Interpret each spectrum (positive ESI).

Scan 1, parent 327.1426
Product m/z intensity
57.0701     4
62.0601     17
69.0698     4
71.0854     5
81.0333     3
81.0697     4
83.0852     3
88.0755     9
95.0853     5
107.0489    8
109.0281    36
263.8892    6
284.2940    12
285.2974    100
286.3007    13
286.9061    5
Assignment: The ion is C16H23O7+. A better scan would help confirm this. Much of the strong signal is not assigned to this ion. Observed at 8.6 min.

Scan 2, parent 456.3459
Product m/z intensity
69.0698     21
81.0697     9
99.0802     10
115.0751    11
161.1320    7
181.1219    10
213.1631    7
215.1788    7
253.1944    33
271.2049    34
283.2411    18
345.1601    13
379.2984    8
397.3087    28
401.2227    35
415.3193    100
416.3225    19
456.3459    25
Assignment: Ion formula probably C29H46NO3+. Confidence 0.55. Observed at 8.8 min.
Peaks:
- 456.3459 = C29H46NO3+ (precursor)
- 415.3193 = C27H43O3+
- 397.3087 = C27H41O2+
- 379.2984 = C27H39O+
- 283.2411 = C21H31+
- 271.2049 = C19H27O+
- 253.1944 = C19H25+
- 215.1788 = C16H23+
- 213.1631 = C16H21+
- 181.1219 = C11H17O2+
- 161.1320 = C12H17+
- 115.0751 = C6H11O2+
- 99.0802 = C6H11O+
- 81.0697 = C6H9+
- 69.0698 = C5H9+

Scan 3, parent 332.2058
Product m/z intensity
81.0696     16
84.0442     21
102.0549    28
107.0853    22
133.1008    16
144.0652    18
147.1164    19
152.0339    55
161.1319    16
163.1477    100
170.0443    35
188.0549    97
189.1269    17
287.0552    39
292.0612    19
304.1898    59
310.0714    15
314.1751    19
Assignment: Ion formula probably C16H30NO6+. A better scan would help confirm this. Confidence 0.78. Observed at 8.8 min.
Peaks:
- 189.1269 = C13H17O+
- 188.0549 = C7H10NO5+
- 170.0443 = C7H8NO4+
- 163.1477 = C12H19+
- 161.1319 = C12H17+
- 152.0339 = C7H6NO3+
- 147.1164 = C11H15+
- 133.1008 = C10H13+
- 107.0853 = C8H11+
- 81.0696 = C6H9+

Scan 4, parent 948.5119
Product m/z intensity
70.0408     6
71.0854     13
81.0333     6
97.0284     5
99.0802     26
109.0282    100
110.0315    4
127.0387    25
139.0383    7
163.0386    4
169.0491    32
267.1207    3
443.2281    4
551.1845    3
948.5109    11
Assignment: Ion formula probably C46H78NO19+. Confidence 0.60. Observed at 9.0 min.
Peaks:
- 948.5109 = C46H78NO19+ (precursor)
- 169.0491 = C8H9O4+
- 139.0383 = C7H7O3+
- 127.0387 = C6H7O3+
- 109.0282 = C6H5O2+
- 99.0802 = C6H11O+
- 97.0284 = C5H5O2+
- 81.0333 = C5H5O+
- 71.0854 = C5H11+

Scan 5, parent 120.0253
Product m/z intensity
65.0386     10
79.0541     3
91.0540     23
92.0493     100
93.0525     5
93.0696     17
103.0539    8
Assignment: No confident formula. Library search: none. Observed at 8.8 min.

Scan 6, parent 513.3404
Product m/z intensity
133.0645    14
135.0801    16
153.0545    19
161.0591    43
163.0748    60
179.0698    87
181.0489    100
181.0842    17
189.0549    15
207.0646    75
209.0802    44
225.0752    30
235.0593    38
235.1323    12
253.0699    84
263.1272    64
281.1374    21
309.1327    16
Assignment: C28H49O8+; most likely C28H48O8 as [M+H]+. No structure assigned. Confidence 0.85. Observed at 8.7 min.
Peaks:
- 281.1374 = C15H21O5+
- 263.1272 = C15H19O4+
- 253.0699 = C12H13O6+
- 235.1323 = C14H19O3+
- 235.0593 = C12H11O5+
- 225.0752 = C11H13O5+
- 209.0802 = C11H13O4+
- 207.0646 = C11H11O4+
- 189.0549 = C11H9O3+
- 181.0489 = C9H9O4+
- 179.0698 = C10H11O3+
- 163.0748 = C10H11O2+
- 161.0591 = C10H9O2+
- 153.0545 = C8H9O3+
- 135.0801 = C9H11O+
- 133.0645 = C9H9O+

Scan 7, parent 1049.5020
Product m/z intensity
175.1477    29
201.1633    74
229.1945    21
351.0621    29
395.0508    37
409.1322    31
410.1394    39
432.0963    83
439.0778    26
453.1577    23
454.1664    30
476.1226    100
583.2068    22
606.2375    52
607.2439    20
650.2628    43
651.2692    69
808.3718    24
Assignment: No confident formula. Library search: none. Observed at 8.8 min.

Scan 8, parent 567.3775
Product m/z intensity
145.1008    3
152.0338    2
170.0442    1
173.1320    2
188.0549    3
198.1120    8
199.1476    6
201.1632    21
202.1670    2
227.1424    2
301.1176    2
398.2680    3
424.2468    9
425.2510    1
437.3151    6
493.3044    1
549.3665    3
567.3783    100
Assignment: Ion formula probably C34H51N2O5+. A better scan would help confirm this. Confidence 0.70. Observed at 8.7 min.
Peaks:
- 567.3783 = C34H51N2O5+ (precursor)
- 549.3665 = C34H49N2O4+
- 493.3044 = C30H41N2O4+
- 437.3151 = C28H41N2O2+
- 424.2468 = C26H34NO4+
- 398.2680 = C25H36NO3+
- 301.1176 = C16H17N2O4+
- 227.1424 = C16H19O+
- 201.1632 = C15H21+
- 199.1476 = C15H19+
- 198.1120 = C10H16NO3+
- 188.0549 = C7H10NO5+
- 173.1320 = C13H17+
- 170.0442 = C7H8NO4+
- 152.0338 = C7H6NO3+
- 145.1008 = C11H13+

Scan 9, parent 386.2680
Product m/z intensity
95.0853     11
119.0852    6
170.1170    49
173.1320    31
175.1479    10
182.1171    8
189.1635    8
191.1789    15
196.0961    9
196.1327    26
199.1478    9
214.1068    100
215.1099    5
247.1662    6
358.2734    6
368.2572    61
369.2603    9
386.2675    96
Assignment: C24H36NO3+; most likely C24H35NO3 as [M+H]+. No structure assigned. Confidence 0.92. Observed at 8.9 min.
Peaks:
- 386.2675 = C24H36NO3+ (precursor)
- 368.2572 = C24H34NO2+
- 358.2734 = C23H36NO2+
- 199.1478 = C15H19+
- 196.1327 = C11H18NO2+
- 196.0961 = C10H14NO3+
- 191.1789 = C14H23+
- 189.1635 = C14H21+
- 182.1171 = C10H16NO2+
- 175.1479 = C13H19+
- 173.1320 = C13H17+
- 170.1170 = C9H16NO2+
- 119.0852 = C9H11+
- 95.0853 = C7H11+

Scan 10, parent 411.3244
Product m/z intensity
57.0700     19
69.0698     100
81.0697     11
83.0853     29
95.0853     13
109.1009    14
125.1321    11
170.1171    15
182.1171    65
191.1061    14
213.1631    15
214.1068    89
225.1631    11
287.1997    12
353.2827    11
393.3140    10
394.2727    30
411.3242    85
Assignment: The ion is C28H43O2+. A better scan would help confirm this. Confidence 0.92. Observed at 8.9 min.
Peaks:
- 411.3242 = C28H43O2+ (precursor)
- 393.3140 = C28H41O+
- 353.2827 = C25H37O+
- 287.1997 = C19H27O2+
- 225.1631 = C17H21+
- 213.1631 = C16H21+
- 191.1061 = C12H15O2+
- 125.1321 = C9H17+
- 109.1009 = C8H13+
- 95.0853 = C7H11+
- 83.0853 = C6H11+
- 81.0697 = C6H9+
- 69.0698 = C5H9+
- 57.0700 = C4H9+

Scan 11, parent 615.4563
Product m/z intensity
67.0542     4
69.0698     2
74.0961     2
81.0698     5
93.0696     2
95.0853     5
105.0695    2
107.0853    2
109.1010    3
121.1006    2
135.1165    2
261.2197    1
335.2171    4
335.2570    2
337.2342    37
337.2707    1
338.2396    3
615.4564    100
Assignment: C36H64NaO6+; most likely C36H64O6 as [M+Na]+. No structure assigned. A better scan would help confirm this. Confidence 0.71. Observed at 8.9 min.
Peaks:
- 615.4564 = C36H64NaO6+ (precursor)
- 337.2342 = C18H34NaO4+
- 335.2570 = C21H35O3+
- 135.1165 = C10H15+
- 121.1006 = C9H13+
- 109.1010 = C8H13+
- 107.0853 = C8H11+
- 105.0695 = C8H9+
- 95.0853 = C7H11+
- 93.0696 = C7H9+
- 81.0698 = C6H9+
- 69.0698 = C5H9+
- 67.0542 = C5H7+

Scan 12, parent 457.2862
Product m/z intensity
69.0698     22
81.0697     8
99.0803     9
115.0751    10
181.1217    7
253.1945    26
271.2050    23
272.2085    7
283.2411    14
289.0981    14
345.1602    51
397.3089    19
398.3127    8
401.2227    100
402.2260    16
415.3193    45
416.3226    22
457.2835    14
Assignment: Ion formula probably C28H42O3P+. A better scan would help confirm this. Confidence 0.64. Observed at 8.8 min.
Ranked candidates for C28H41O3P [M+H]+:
- CC(C)(C)c1cc(C(C)(C)C)c2op(O)oc3c(C(C)(C)C)cc(C(C)(C)C)cc3c2c1 15%
- something else 85%
Peaks:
- 457.2835 = C28H42O3P+ (precursor)
- 401.2227 = C24H34O3P+
- 345.1602 = C20H26O3P+
- 289.0981 = C16H18O3P+
- 283.2411 = C21H31+
- 253.1945 = C19H25+
- 81.0697 = C6H9+
- 69.0698 = C5H9+

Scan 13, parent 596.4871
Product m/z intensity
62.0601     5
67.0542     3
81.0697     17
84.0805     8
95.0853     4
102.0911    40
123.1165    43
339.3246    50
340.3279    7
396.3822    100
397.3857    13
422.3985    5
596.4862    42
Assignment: C35H66NO6+; most likely C35H65NO6 as [M+H]+. No structure assigned. Likely class: Fatty Acyls. Confidence 0.79. Observed at 8.8 min.
Ranked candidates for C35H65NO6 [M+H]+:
- CCCCCCCCCCCCCCCCCCCC(=O)OCCN1C(C)(C)CC(OC(=O)CCC(=O)O)CC1(C)C (in silico) 15%
- something else 85%
Peaks:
- 596.4862 = C35H66NO6+ (precursor)
- 422.3985 = C27H52NO2+
- 396.3822 = C25H50NO2+
- 339.3246 = C22H43O2+
- 123.1165 = C9H15+
- 102.0911 = C5H12NO+
- 95.0853 = C7H11+
- 84.0805 = C5H10N+
- 81.0697 = C6H9+
- 62.0601 = C2H8NO+

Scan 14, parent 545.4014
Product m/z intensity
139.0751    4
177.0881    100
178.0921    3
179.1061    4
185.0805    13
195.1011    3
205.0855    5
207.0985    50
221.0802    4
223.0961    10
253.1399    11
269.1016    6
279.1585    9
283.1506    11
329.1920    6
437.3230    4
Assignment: Ion formula probably C28H58NaO8+. Another ion of the same compound would help confirm this. Confidence 0.52. Observed at 9.0 min.
Peaks:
- 329.1920 = C15H30NaO6+
- 185.0805 = C9H13O4+
- 179.1061 = C11H15O2+
- 139.0751 = C8H11O2+

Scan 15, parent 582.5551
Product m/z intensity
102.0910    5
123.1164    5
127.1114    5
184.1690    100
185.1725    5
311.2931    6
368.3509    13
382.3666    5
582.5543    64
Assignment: Ion formula probably C35H72N3O3+. A better scan would help confirm this. Confidence 0.72. Observed at 8.7 min.
Peaks:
- 582.5543 = C35H72N3O3+ (precursor)
- 382.3666 = C24H48NO2+
- 368.3509 = C23H46NO2+
- 311.2931 = C20H39O2+
- 184.1690 = C11H22NO+
- 127.1114 = C8H15O+
- 123.1164 = C9H15+
- 102.0910 = C5H12NO+

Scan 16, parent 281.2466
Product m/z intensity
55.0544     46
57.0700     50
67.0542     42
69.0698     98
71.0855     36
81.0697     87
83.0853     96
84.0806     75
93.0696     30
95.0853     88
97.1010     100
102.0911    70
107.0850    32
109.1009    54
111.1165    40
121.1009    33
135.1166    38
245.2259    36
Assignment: Losses from the precursor: 2 H2O to 245.2259. Small ions: 135.1166 C10H15+, 121.1009 C9H13+, 111.1165 C8H15+, 109.1009 C8H13+, 107.0850 C8H11+, 97.1010 C7H13+, 95.0853 C7H11+, 93.0696 C7H9+, 83.0853 C6H11+, 81.0697 C6H9+, 71.0855 C5H11+, 69.0698 C5H9+, 67.0542 C5H7+, 57.0700 C4H9+, 55.0544 C4H7+. No confident formula. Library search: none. Observed at 8.7 min.

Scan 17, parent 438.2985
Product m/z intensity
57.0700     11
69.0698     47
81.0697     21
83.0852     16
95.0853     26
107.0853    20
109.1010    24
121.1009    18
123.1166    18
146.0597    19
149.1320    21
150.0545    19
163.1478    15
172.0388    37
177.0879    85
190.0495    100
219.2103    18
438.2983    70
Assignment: C28H40NO3+; most likely C28H39NO3 as [M+H]+. No structure assigned. Confidence 0.88. Observed at 8.9 min.
Peaks:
- 438.2983 = C28H40NO3+ (precursor)
- 219.2103 = C16H27+
- 190.0495 = C10H8NO3+
- 172.0388 = C10H6NO2+
- 163.1478 = C12H19+
- 150.0545 = C8H8NO2+
- 149.1320 = C11H17+
- 146.0597 = C9H8NO+
- 123.1166 = C9H15+
- 121.1009 = C9H13+
- 109.1010 = C8H13+
- 107.0853 = C8H11+
- 95.0853 = C7H11+
- 83.0852 = C6H11+
- 81.0697 = C6H9+
- 69.0698 = C5H9+
- 57.0700 = C4H9+

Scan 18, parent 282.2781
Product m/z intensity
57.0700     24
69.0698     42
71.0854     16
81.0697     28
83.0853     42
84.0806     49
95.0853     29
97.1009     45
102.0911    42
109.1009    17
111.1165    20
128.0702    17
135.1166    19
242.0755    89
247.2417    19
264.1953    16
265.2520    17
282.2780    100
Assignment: The ion is C18H36NO+. Confidence 0.99. Observed at 8.8 min.
Peaks:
- 282.2780 = C18H36NO+ (precursor)
- 265.2520 = C18H33O+
- 247.2417 = C18H31+
- 135.1166 = C10H15+
- 111.1165 = C8H15+
- 109.1009 = C8H13+
- 102.0911 = C5H12NO+
- 97.1009 = C7H13+
- 95.0853 = C7H11+
- 84.0806 = C5H10N+
- 83.0853 = C6H11+
- 81.0697 = C6H9+
- 71.0854 = C5H11+
- 69.0698 = C5H9+
- 57.0700 = C4H9+

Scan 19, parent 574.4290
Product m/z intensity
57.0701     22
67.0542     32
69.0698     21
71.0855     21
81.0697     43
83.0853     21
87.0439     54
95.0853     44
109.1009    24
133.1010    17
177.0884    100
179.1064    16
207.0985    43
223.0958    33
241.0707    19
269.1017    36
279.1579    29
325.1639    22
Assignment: Ion formula probably C31H60NO8+. This spectrum alone may not be enough to confirm it. Confidence 0.52. Observed at 9.0 min.
Peaks:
- 279.1579 = C16H23O4+
- 269.1017 = C13H17O6+
- 241.0707 = C11H13O6+
- 223.0958 = C12H15O4+
- 179.1064 = C11H15O2+
- 133.1010 = C10H13+
- 109.1009 = C8H13+
- 95.0853 = C7H11+
- 87.0439 = C4H7O2+
- 83.0853 = C6H11+
- 81.0697 = C6H9+
- 71.0855 = C5H11+
- 69.0698 = C5H9+
- 67.0542 = C5H7+
- 57.0701 = C4H9+

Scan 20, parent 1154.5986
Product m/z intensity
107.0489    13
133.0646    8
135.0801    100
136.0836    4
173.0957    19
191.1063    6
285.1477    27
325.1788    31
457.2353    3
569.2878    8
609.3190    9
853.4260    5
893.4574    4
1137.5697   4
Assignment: Ion formula probably C72H84NO12+. Another ion of the same compound would help confirm this. Confidence 0.59. Observed at 8.8 min.
Peaks:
- 893.4574 = C57H65O9+
- 853.4260 = C54H61O9+
- 325.1788 = C21H25O3+
- 285.1477 = C18H21O3+
- 191.1063 = C12H15O2+
- 173.0957 = C12H13O+
- 135.0801 = C9H11O+
- 133.0646 = C9H9O+
- 107.0489 = C7H7O+

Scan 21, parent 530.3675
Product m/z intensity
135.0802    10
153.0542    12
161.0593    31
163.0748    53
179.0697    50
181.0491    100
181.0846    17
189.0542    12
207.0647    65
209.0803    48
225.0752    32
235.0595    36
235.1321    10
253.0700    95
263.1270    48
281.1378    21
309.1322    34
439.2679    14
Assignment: C28H52NO8+; most likely C28H48O8 as [M+NH4]+. No structure assigned. Confidence 0.87. Observed at 8.7 min.
Peaks:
- 281.1378 = C15H21O5+
- 263.1270 = C15H19O4+
- 253.0700 = C12H13O6+
- 235.1321 = C14H19O3+
- 235.0595 = C12H11O5+
- 225.0752 = C11H13O5+
- 209.0803 = C11H13O4+
- 207.0647 = C11H11O4+
- 189.0542 = C11H9O3+
- 181.0846 = C10H13O3+
- 181.0491 = C9H9O4+
- 179.0697 = C10H11O3+
- 163.0748 = C10H11O2+
- 161.0593 = C10H9O2+
- 153.0542 = C8H9O3+
- 135.0802 = C9H11O+

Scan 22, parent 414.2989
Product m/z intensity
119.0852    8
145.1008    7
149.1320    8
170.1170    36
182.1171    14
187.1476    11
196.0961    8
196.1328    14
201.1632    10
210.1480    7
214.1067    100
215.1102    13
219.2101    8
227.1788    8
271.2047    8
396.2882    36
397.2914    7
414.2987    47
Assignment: C26H40NO3+; most likely C26H39NO3 as [M+H]+. No structure assigned. Observed at 8.7 min.

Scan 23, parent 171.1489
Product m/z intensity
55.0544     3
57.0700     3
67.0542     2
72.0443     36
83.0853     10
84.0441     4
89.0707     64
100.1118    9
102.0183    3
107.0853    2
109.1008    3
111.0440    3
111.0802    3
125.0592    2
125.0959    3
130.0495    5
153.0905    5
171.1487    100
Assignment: [M+H]+ of C9H18N2O; best candidate, uncertain: 3-Cyclohexyl-1,1-dimethylurea, CN(C)C(=O)NC1CCCCC1. Confidence 0.63. Observed at 8.7 min.
Ranked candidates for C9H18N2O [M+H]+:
- 3-Cyclohexyl-1,1-dimethylurea, CN(C)C(=O)NC1CCCCC1 63%
- something else 37%
Peaks:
- 171.1487 = C9H19N2O+ (precursor)
- 125.0959 = C8H13O+
- 111.0802 = C7H11O+
- 109.1008 = C8H13+
- 100.1118 = C6H14N+
- 89.0707 = C3H9N2O+
- 84.0441 = C4H6NO+
- 83.0853 = C6H11+
- 72.0443 = C3H6NO+
- 57.0700 = C4H9+
- 55.0544 = C4H7+

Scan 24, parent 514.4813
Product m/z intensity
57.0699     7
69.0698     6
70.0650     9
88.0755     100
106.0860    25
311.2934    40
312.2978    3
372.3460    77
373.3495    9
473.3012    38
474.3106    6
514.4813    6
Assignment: Ion formula probably C31H64NO4+. Another ion of the same compound would help confirm this. Confidence 0.50. Observed at 8.9 min.
Peaks:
- 514.4813 = C31H64NO4+ (precursor)
- 372.3460 = C22H46NO3+
- 311.2934 = C20H39O2+
- 106.0860 = C4H12NO2+
- 88.0755 = C4H10NO+
- 70.0650 = C4H8N+
- 69.0698 = C5H9+
- 57.0699 = C4H9+

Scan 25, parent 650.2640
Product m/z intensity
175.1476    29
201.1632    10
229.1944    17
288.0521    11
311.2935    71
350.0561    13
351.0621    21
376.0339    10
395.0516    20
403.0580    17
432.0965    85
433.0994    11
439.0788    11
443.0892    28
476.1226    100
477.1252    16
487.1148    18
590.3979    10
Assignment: No confident formula. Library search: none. Observed at 8.9 min.

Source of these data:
Species: Alternaria
MS platform: Q Exactive
Preparation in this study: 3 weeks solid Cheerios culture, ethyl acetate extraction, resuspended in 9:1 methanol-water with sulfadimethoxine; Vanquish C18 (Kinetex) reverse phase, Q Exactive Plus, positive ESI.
Material: fungal culture extract
Extract: ethyl acetate
Method: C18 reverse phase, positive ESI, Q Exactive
Time: 3 weeks
Data set: Chemical and Genetic Fungal Diversity
Keywords: LCMS, ALTERNARIA
